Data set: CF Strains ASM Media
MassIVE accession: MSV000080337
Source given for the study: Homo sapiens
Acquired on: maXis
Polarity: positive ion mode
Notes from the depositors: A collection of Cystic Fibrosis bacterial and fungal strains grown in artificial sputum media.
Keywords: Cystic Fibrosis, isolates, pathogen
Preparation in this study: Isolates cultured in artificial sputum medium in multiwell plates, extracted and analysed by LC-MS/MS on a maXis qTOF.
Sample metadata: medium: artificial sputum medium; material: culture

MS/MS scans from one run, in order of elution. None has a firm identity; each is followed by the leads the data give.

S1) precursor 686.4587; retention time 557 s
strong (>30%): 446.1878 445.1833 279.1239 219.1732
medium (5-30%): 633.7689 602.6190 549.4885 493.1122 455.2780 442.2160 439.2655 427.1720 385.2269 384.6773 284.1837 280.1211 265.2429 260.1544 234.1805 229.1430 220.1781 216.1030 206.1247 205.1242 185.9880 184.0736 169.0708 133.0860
Best ion formula, uncertain: C40H64NO8+. This scan alone may not settle the call.
Annotated peaks: 169.0708 = C5H13O6+; 216.1030 = C13H14NO2+; 219.1732 = C15H23O+; 229.1430 = C12H21O4+; 279.1239 = C15H19O5+; 284.1837 = C15H26NO4+; 439.2655 = C24H39O7+; 445.1833 = C24H29O8+; 455.2780 = C28H39O5+

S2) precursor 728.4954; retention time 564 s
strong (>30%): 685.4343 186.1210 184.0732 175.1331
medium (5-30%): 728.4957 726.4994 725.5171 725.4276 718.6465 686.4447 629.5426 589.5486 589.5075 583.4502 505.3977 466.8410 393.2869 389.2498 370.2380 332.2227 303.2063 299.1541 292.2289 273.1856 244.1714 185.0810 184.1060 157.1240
Precursor loses C3H6 to 686.4447. No confident formula. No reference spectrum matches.

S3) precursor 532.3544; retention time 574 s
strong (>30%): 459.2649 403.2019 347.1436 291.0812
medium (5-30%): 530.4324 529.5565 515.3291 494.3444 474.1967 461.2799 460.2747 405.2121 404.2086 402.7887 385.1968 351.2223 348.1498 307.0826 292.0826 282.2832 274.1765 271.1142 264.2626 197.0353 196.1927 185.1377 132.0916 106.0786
Best ion formula, uncertain: C31H51NO4P+. This ion alone may not settle the call.
Annotated peaks: 197.0353 = C9H10O3P+; 271.1142 = C20H15O+; 347.1436 = C19H24O4P+; 403.2019 = C23H32O4P+; 459.2649 = C27H40O4P+ loss of C4H11N; 461.2799 = C27H42O4P+ loss of C4H9N; 515.3291 = C31H48O4P+ loss of NH3

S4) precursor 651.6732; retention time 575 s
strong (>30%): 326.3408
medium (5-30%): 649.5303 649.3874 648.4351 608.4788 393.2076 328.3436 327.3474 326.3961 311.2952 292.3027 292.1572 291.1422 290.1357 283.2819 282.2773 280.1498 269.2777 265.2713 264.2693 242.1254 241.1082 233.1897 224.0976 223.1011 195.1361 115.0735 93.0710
The ion at 326.3408 would be the monomer if this is a proton-bound dimer. Small ions: 93.0710 C7H9+. Ranked ion formulas (unconfirmed): C42H87N2O2+, score 0.10. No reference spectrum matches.

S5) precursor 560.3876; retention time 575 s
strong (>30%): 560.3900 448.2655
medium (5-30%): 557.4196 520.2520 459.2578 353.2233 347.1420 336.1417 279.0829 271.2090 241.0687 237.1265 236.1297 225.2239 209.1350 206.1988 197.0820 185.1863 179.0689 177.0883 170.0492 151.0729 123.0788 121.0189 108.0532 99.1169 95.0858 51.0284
Small ions: 99.1169 C7H15+, 95.0858 C7H11+. No confident formula. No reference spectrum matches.

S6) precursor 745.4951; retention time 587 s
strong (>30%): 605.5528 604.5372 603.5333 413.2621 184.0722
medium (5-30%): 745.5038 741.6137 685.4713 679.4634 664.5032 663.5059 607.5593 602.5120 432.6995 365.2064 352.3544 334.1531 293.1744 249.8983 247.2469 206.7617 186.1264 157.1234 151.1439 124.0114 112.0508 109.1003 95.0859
Precursor loses C2H4O2 to 685.4713. Small ions: 157.1234 C9H17O2+, 95.0859 C7H11+. No confident formula. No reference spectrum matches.

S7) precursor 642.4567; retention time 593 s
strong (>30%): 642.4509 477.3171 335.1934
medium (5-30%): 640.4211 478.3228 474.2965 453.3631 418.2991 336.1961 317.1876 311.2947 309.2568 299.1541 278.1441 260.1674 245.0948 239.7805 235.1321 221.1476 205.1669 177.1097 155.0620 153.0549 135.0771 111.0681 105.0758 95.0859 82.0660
Small ions: 95.0859 C7H11+, 82.0660 C5H8N+. No confident formula. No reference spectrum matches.

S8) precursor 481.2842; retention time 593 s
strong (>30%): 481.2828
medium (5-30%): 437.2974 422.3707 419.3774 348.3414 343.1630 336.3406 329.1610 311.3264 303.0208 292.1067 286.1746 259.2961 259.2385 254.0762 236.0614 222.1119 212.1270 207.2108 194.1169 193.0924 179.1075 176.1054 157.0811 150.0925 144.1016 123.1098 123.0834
Best ion formula, uncertain: C30H38N2NaO2+. This ion alone may not settle the call.
